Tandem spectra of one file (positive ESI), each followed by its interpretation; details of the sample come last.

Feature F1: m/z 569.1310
(107.0861 1);
(121.0287 6) [C7H5O2+];
(135.0443 2);
(135.0806 4);
(136.0840 2);
(153.0184 5) [C7H5O4+];
(265.0701 1);
(287.0550 100) [C15H11O6+];
(569.1230 1)
Call: Ion formula probably C28H25O13+. Class: Flavonoids. CE 27.5.

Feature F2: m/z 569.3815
(55.0550 1) [C4H7+];
(67.0551 3) [C5H7+];
(69.0706 2) [C5H9+];
(69.9735 1);
(69.9776 2);
(79.0549 2) [C6H7+];
(81.0707 4) [C6H9+];
(83.0861 1) [C6H11+];
(88.0567 1);
(91.0550 1) [C7H7+];
(93.0704 2) [C7H9+];
(95.0862 3) [C7H11+];
(96.1200 1);
(105.0702 1) [C8H9+];
(107.0859 1) [C8H11+];
(109.1016 1) [C8H13+];
(119.0858 1) [C9H11+];
(121.1014 1) [C9H13+];
(131.0861 1) [C10H11+];
(133.1018 1) [C10H13+];
(174.1477 1);
(235.1306 7) [C12H20NaO3+];
(291.1560 2);
(336.8246 1);
(569.3814 100) [C33H54NaO6+ precursor]
Call: Ion formula probably C33H54NaO6+. CE 27.5.

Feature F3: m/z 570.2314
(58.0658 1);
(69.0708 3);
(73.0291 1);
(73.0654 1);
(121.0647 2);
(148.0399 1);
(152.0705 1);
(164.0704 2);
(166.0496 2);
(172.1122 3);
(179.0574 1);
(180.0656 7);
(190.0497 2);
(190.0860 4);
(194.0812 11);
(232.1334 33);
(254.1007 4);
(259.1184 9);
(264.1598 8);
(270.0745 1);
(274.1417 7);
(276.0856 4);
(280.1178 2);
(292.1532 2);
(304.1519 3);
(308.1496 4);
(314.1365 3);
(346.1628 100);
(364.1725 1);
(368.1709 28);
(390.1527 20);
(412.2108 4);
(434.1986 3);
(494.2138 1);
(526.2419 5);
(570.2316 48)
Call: Tentative formulas, best first: C28H37NNaO10+ (94% of fragment height). CE 27.5.

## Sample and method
Species named by the depositors: Osmanthus fragrans
MS platform: Q Exactive
Title: Reference metabolome of Osmanthus fragrans, several tissues, redundant spectra removed
